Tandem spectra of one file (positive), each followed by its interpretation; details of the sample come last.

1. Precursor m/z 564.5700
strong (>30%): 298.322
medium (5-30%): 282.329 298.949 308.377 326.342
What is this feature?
Ion formula C37H74NO2+; adduct and structure open. A better scan would help confirm this. Eluted at 68.9 min.
Annotated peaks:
m/z 326.342 C21H44NO+

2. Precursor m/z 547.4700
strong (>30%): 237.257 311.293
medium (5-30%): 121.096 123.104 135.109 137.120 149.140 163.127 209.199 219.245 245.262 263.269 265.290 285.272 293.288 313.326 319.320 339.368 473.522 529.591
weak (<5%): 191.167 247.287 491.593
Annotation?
Likely formula C35H64O5 ([M+H-H2O]+, ion C35H63O4+). A better scan would help confirm this. Eluted at 70.1 min.
Annotated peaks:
m/z 311.293 C20H39O2+
m/z 265.290 C19H37+
m/z 237.257 C17H33+

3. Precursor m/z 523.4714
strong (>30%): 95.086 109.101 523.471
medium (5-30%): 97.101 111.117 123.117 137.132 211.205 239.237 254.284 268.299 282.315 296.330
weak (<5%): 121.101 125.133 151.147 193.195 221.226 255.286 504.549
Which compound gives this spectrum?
Ion formula probably C33H63O4+. Eluted at 69.9 min.
Annotated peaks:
m/z 523.471 C33H63O4+ precursor
m/z 239.237 C16H31O+
m/z 221.226 C16H29+
m/z 211.205 C14H27O+
m/z 193.195 C14H25+
m/z 151.147 C11H19+
m/z 137.132 C10H17+
m/z 125.133 C9H17+
m/z 123.117 C9H15+
m/z 121.101 C9H13+
m/z 111.117 C8H15+
m/z 109.101 C8H13+
m/z 97.101 C7H13+
m/z 95.086 C7H11+

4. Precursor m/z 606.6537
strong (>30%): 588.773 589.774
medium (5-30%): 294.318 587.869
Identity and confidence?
Likely inorganic or metal-containing ion. A better scan would help confirm this. Eluted at 70.2 min.

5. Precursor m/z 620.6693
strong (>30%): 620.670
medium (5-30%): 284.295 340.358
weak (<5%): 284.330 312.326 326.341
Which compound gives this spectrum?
Ion formula probably C42H86NO+. Eluted at 69.7 min.
Chance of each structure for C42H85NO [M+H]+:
N-icosyldocosanamide, CCCCCCCCCCCCCCCCCCCCCC(=O)NCCCCCCCCCCCCCCCCCCCC 30%
N-docosylicosanamide, CCCCCCCCCCCCCCCCCCCCCCNC(=O)CCCCCCCCCCCCCCCCCCC 12%
N-tetracosyloctadecanamide, CCCCCCCCCCCCCCCCCCCCCCCCNC(=O)CCCCCCCCCCCCCCCCC 6%
other 52%
Annotated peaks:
m/z 620.670 C42H86NO+ precursor
m/z 340.358 C22H46NO+
m/z 326.341 C21H44NO+
m/z 312.326 C20H42NO+
m/z 284.330 C19H42N+
m/z 284.295 C18H38NO+

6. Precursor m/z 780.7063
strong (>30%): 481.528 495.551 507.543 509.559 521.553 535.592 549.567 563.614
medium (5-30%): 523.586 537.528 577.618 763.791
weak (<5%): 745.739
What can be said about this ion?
Ion formula C48H94NO6+; adduct and structure open. A better scan would help confirm this. Eluted at 69.4 min.

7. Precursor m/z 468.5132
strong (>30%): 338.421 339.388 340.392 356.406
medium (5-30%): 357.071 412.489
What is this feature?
Ion formula C31H66NO+; adduct and structure open. A better scan would help confirm this. Much of the strong signal is not assigned to this ion. Eluted at 70.3 min.

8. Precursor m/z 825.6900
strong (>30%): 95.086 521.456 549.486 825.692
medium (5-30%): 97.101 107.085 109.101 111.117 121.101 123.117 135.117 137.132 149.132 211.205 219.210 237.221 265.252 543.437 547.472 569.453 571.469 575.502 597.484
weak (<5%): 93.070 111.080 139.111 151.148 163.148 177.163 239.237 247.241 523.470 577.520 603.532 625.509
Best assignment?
Likely formula C51H94O6 ([M+Na]+, ion C51H94NaO6+). Class: Glycerolipids. Eluted at 70.0 min.
Annotated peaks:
m/z 825.692 C51H94NaO6+ precursor
m/z 597.484 C37H66NaO4+
m/z 569.453 C35H62NaO4+
m/z 239.237 C16H31O+
m/z 237.221 C16H29O+
m/z 219.210 C16H27+
m/z 211.205 C14H27O+
m/z 177.163 C13H21+
m/z 163.148 C12H19+
m/z 151.148 C11H19+
m/z 149.132 C11H17+
m/z 139.111 C9H15O+
m/z 137.132 C10H17+
m/z 135.117 C10H15+
m/z 123.117 C9H15+
m/z 121.101 C9H13+
m/z 111.117 C8H15+
m/z 111.080 C7H11O+
m/z 109.101 C8H13+
m/z 107.085 C8H11+
m/z 97.101 C7H13+
m/z 95.086 C7H11+
m/z 93.070 C7H9+

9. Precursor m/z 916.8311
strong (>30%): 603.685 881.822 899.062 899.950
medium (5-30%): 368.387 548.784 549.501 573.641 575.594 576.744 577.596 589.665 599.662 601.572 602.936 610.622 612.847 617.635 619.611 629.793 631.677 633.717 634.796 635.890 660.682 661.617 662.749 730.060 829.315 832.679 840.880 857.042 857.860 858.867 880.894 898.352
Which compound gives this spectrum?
Ion formula probably C58H110NO6+. Eluted at 70.1 min.

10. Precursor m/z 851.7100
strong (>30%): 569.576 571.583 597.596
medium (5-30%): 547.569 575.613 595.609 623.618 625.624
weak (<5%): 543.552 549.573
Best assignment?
Likely formula C53H96O6 ([M+Na]+, ion C53H96NaO6+). Class: Glycerolipids. A better scan would help confirm this. Eluted at 70.1 min.
Annotated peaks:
m/z 575.613 C40H79O+
m/z 571.583 C40H75O+
m/z 543.552 C38H71O+

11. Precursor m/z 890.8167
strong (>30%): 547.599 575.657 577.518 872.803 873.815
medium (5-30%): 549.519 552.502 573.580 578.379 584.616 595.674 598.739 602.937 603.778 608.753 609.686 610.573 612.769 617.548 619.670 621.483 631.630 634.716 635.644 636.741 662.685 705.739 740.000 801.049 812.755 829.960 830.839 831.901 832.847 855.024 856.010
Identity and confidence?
Ion formula C56H108NO6+; adduct and structure open. Eluted at 70.0 min.

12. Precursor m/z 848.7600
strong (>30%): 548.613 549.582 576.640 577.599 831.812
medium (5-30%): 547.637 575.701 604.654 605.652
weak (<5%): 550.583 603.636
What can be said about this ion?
Ion formula probably C53H100NO6+. What was isolated is the M+2 isotope of that ion. Eluted at 70.0 min.

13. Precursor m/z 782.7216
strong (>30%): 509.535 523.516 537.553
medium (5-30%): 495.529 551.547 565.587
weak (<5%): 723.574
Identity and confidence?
Ion formula probably C48H96NO6+. A better scan would help confirm this. Eluted at 70.3 min.

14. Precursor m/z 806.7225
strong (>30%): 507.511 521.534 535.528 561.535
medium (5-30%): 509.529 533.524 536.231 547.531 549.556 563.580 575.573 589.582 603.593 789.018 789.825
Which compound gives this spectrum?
Ion formula C50H96NO6+; adduct and structure open. A better scan would help confirm this. Eluted at 69.5 min.
Annotated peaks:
m/z 575.573 C39H75O2+
m/z 563.580 C38H75O2+
m/z 509.529 C34H69O2+
m/z 507.511 C34H67O2+

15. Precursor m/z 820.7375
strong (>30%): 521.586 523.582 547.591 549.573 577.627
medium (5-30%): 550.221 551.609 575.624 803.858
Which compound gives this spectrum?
Ion formula C51H98NO6+; adduct and structure open. A better scan would help confirm this. Eluted at 70.3 min.

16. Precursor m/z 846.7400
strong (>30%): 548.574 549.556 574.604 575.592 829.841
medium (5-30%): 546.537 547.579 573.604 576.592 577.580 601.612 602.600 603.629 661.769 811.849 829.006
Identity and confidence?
Ion formula probably C53H98NO6+. What was isolated is the M+2 isotope of that ion. Eluted at 69.4 min.

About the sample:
Organism or sample type: Homo sapiens
Mass spectrometer: LTQ Orbitrap Velos
Treatment: mock infection
Material: primary human airway epithelial cells
Extract: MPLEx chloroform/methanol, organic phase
Time: 36 h
Method: lipidomics, positive mode, LTQ Orbitrap Velos, HSS T3 column
Title: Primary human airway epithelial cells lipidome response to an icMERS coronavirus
